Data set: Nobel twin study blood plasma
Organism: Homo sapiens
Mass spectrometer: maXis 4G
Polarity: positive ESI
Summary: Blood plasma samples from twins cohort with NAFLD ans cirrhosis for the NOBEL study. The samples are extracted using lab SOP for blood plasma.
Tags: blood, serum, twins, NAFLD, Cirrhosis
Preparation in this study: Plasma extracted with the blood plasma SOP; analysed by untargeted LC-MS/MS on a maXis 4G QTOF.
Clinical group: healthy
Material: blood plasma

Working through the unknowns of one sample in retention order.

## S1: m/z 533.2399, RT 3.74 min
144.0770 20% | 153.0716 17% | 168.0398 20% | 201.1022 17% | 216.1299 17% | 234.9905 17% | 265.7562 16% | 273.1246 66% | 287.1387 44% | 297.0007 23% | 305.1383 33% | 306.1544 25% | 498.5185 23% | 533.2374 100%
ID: Low-mass fragments fit 168.0398 C6H6N3O3+. Formula: undetermined. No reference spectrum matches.

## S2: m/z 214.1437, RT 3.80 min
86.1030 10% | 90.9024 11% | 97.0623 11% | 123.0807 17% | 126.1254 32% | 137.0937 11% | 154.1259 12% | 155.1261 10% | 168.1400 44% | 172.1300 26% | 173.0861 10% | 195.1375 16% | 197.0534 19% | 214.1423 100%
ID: Mass differences fit C3H9NO2 to 123.0807. Ion formula probably C11H20NO3+.

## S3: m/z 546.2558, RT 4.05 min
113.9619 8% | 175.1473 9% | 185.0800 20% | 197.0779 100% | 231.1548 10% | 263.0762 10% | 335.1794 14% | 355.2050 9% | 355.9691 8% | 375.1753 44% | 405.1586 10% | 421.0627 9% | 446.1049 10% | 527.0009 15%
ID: Ion formula probably C25H40NO12+. This ion alone may not settle the call. Much of the strong signal is not assigned to this ion.

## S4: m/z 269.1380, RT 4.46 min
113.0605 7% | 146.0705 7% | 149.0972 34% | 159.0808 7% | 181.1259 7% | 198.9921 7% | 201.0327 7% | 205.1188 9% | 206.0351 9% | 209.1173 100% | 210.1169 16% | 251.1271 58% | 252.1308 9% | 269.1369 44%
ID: Mass differences fit H2O to 251.1271. C14H21O5+; most likely C14H20O5 as [M+H]+. No structure assigned.

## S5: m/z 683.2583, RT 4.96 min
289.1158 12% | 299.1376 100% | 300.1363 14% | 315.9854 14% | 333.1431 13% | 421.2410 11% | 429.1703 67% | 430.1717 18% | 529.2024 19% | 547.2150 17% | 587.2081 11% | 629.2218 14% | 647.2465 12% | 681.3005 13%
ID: Formula: undetermined. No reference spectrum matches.

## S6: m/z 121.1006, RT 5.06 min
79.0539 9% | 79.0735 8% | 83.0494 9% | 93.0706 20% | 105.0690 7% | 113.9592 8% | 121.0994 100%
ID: Mass differences fit C3H6 to 79.0539. Composition C9H13+; not identified further. Possibly formed in the source.

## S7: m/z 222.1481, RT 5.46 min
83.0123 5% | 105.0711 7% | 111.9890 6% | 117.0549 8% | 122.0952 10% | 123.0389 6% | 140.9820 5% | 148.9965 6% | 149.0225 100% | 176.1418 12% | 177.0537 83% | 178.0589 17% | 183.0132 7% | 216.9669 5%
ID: Mass differences fit CH2O2 to 176.1418. Low-mass fragments fit 122.0952 C8H12N+, 83.0123 C4H3O2+. Formula: undetermined. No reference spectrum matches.

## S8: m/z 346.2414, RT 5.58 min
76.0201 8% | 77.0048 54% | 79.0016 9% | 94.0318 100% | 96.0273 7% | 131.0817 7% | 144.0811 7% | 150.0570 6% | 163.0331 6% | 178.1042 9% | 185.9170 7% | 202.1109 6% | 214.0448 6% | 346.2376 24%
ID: Candidate ion formulas, none certain: C18H36NO3S+ 0.09. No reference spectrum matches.

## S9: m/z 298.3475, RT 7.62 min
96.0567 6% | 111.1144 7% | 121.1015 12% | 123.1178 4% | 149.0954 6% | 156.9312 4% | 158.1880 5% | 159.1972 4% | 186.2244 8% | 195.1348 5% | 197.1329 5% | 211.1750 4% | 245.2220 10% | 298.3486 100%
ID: Formula: undetermined. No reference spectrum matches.

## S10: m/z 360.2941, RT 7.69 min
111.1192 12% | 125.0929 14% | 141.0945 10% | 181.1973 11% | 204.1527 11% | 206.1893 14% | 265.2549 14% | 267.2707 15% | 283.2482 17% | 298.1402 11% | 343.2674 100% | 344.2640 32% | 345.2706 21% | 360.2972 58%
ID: Formula: undetermined. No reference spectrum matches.

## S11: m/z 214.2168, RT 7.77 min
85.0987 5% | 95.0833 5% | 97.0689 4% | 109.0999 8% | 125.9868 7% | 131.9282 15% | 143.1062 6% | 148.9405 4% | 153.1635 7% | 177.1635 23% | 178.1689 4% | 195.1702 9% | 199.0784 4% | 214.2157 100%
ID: Low-mass fragments fit 153.1635 C11H21+. Formula: undetermined. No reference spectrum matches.

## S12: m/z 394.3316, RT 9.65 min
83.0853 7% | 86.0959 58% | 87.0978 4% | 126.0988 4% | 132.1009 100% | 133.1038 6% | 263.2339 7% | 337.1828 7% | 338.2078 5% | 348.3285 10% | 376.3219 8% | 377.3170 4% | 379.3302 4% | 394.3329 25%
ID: Candidate ion formulas, none certain: C24H44NO3+ 0.96. Top candidate: [M+H]+ of C24H43NO3. Under C24H44NO3+: main product ions: 132.1009 C6H14NO2+, 86.0959 C5H12N+. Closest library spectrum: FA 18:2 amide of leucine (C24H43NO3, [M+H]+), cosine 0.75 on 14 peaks; too weak to name it.

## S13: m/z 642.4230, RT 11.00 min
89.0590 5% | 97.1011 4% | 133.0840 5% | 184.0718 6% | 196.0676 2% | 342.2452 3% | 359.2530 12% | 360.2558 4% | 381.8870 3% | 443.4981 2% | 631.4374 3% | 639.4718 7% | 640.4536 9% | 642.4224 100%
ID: Low-mass fragments fit 97.1011 C7H13+, 89.0590 C4H9O2+. Formula: undetermined. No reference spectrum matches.

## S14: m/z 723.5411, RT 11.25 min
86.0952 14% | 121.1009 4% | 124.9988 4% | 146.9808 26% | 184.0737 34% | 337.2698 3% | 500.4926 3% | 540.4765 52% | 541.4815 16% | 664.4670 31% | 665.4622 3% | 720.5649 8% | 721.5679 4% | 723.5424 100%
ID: Mass differences fit C3H9N to 664.4670. Low-mass fragments fit 121.1009 C9H13+. Formula: undetermined. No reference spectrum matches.

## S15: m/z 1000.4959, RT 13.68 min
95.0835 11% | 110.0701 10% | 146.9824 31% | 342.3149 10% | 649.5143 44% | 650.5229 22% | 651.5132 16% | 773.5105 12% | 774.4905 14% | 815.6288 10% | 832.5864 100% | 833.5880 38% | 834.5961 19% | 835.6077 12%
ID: Low-mass fragments fit 110.0701 C5H8N3+. Formula: undetermined. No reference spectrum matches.
